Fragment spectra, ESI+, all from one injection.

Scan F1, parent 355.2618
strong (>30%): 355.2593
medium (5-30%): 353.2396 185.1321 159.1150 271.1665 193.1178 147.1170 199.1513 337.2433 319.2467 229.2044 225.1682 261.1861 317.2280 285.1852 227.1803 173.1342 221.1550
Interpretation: Small ions: 147.1170 C11H15+. Formula: undetermined. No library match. Observed at 307 s.

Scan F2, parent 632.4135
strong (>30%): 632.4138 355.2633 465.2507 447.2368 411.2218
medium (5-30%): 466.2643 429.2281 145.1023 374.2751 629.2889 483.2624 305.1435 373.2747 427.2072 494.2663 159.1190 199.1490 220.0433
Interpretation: Best ion formula, uncertain: C36H58NO8+. This scan alone may not settle the call. Observed at 304 s.

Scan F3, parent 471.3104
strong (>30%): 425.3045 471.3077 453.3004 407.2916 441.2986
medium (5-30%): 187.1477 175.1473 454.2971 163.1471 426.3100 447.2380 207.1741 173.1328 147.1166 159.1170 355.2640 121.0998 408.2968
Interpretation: Likely formula C29H42O5 ([M+H]+, ion C29H43O5+). Observed at 308 s.
Assigned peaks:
147.1166 C11H15+
159.1170 C12H15+
163.1471 C12H19+
173.1328 C13H17+
175.1473 C13H19+
187.1477 C14H19+
207.1741 C14H23O+
355.2640 C24H35O2+
425.3045 C28H41O3+ loss of CH2O2
441.2986 C28H41O4+ loss of CH2O
453.3004 C29H41O4+ loss of H2O
471.3077 precursor

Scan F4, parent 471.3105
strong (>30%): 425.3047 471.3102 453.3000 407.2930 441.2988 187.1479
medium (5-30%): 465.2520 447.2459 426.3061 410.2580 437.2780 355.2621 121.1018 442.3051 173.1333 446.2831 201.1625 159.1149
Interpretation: Ion formula C29H43O5+; adduct and structure open. This scan alone may not settle the call. Observed at 306 s.
Assigned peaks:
121.1018 C9H13+
173.1333 C13H17+
187.1479 C14H19+
355.2621 C24H35O2+
407.2930 C28H39O2+ loss of CH2O2 + H2O
425.3047 C28H41O3+ loss of CH2O2
441.2988 C28H41O4+ loss of CH2O
453.3000 C29H41O4+ loss of H2O
471.3102 precursor

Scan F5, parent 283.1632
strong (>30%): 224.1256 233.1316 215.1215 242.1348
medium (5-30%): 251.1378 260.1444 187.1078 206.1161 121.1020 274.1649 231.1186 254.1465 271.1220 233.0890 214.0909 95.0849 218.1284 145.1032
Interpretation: Losses from the precursor: CH4O to 251.1378. Formula: undetermined. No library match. Observed at 304 s.

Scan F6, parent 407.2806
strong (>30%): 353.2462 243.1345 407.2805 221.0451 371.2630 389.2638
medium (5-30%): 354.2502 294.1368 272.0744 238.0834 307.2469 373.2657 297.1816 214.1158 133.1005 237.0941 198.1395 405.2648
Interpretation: Ion formula C24H39O5+; adduct and structure open. This scan alone may not settle the call. Much of the strong signal is not assigned to this ion. Observed at 309 s.

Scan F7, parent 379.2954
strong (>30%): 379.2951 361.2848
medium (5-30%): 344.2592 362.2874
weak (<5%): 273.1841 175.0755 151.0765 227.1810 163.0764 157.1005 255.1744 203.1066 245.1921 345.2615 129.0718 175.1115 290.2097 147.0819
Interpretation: Best ion formula, uncertain: C22H39N2O3+. This scan alone may not settle the call. Observed at 305 s.
Assigned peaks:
157.1005 C12H13+
175.0755 C11H11O2+
175.1115 C12H15O+
203.1066 C13H15O2+
344.2592 C22H34NO2+ loss of H2O + NH3
361.2848 C22H37N2O2+ loss of H2O
379.2951 precursor

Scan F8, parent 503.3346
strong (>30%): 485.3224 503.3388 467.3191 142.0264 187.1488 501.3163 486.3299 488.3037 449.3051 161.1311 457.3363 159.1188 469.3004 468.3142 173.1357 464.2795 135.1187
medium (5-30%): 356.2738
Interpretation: Ion formula C30H47O6+; adduct and structure open. This scan alone may not settle the call. Observed at 310 s.

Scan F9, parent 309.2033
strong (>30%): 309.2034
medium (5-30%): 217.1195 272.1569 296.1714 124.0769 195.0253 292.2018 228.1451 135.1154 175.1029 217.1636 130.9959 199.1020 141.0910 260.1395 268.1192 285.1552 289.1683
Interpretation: Best ion formula, uncertain: C16H30NaO4+. This ion alone may not settle the call. Observed at 310 s.

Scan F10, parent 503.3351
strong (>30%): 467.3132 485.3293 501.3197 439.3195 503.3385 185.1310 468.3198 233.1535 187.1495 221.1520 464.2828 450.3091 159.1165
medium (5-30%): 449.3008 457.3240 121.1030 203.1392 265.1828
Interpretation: Ion formula C30H47O6+; adduct and structure open. This scan alone may not settle the call. Observed at 307 s.

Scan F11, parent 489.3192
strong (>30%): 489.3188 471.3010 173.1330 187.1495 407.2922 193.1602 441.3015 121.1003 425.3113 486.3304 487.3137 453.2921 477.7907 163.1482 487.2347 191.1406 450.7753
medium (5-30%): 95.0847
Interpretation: Ion formula C29H45O6+; adduct and structure open. This scan alone may not settle the call. Observed at 309 s.

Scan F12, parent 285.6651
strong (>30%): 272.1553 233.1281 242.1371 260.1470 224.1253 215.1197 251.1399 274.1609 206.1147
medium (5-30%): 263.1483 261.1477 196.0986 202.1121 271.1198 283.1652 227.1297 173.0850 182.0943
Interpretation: Formula: undetermined. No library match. Observed at 301 s.

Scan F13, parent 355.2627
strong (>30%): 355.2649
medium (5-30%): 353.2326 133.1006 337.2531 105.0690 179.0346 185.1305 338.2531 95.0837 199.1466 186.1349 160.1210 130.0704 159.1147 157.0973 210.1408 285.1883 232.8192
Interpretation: Best ion formula, uncertain: C24H35O2+. Observed at 311 s.

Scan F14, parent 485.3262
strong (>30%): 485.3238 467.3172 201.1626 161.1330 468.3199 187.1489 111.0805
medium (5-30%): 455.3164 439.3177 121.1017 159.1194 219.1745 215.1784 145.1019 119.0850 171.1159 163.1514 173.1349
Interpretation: Ion formula C30H45O5+; adduct and structure open. This scan alone may not settle the call. Observed at 302 s.

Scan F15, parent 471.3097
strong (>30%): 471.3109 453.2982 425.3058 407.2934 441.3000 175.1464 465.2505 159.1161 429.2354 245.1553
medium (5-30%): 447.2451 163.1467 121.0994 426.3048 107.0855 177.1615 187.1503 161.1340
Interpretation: Ion formula C29H43O5+; adduct and structure open. This scan alone may not settle the call. Observed at 310 s.

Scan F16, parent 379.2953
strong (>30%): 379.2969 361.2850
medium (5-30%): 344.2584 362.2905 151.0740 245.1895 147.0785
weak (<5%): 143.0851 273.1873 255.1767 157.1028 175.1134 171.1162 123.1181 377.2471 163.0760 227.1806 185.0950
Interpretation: Best ion formula, uncertain: C22H39N2O3+. This scan alone may not settle the call. Observed at 302 s.
Assigned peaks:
143.0851 C11H11+
163.0760 C10H11O2+
171.1162 C13H15+
185.0950 C13H13O+
245.1895 C17H25O+
344.2584 C22H34NO2+ loss of H2O + NH3
361.2850 C22H37N2O2+ loss of H2O
379.2969 precursor

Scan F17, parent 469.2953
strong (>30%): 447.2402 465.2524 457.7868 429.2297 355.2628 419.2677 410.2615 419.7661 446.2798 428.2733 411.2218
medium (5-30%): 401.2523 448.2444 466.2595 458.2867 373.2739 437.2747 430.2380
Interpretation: Formula: undetermined. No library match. Observed at 299 s.

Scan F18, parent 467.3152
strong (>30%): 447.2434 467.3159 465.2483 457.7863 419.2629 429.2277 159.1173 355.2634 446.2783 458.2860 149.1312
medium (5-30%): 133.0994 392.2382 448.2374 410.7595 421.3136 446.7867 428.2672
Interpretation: Best ion formula, uncertain: C30H43O4+. This scan alone may not settle the call. Much of the strong signal is not assigned to this ion. Observed at 302 s.

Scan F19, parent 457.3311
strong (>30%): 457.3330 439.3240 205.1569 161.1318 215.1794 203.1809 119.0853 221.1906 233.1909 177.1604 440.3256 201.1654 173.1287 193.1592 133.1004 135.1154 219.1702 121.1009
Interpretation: Ion formula C29H45O4+; adduct and structure open. This scan alone may not settle the call. Observed at 312 s.

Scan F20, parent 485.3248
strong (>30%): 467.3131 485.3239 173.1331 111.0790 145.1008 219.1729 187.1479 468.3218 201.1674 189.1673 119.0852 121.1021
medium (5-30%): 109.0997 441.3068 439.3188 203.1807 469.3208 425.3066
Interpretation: Best ion formula, uncertain: C30H45O5+. Observed at 304 s.

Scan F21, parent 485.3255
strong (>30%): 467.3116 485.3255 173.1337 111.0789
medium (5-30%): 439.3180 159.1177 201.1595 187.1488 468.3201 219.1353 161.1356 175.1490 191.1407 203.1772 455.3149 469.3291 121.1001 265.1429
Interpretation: Ion formula C30H45O5+; adduct and structure open. This scan alone may not settle the call. Observed at 303 s.

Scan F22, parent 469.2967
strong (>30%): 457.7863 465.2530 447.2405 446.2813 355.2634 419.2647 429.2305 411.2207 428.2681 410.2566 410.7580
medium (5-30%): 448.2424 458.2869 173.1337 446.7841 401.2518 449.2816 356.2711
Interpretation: Formula: undetermined. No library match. Observed at 301 s.

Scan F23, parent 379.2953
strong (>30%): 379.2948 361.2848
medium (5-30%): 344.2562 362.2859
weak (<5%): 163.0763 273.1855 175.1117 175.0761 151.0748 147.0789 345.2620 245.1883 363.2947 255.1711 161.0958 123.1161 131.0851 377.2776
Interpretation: Best ion formula, uncertain: C22H39N2O3+. This scan alone may not settle the call. Observed at 303 s.
Assigned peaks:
123.1161 C9H15+
131.0851 C10H11+
151.0748 C9H11O2+
161.0958 C11H13O+
175.0761 C11H11O2+
175.1117 C12H15O+
255.1711 C13H23N2O3+
361.2848 C22H37N2O2+ loss of H2O
379.2948 precursor

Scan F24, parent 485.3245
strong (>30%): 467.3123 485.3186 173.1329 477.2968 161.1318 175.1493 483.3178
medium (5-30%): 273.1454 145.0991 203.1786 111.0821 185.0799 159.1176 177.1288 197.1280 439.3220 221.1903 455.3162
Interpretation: Small ions: 173.1329 C13H17+, 161.1318 C12H17+. Formula: undetermined. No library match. Observed at 311 s.

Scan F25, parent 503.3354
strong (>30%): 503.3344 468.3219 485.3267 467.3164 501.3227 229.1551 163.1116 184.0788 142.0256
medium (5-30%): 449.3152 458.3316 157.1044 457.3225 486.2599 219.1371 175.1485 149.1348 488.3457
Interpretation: Best ion formula, uncertain: C30H47O6+. Observed at 311 s.

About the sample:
Source: Mus musculus
Mass spectrometer: maXis
Preparation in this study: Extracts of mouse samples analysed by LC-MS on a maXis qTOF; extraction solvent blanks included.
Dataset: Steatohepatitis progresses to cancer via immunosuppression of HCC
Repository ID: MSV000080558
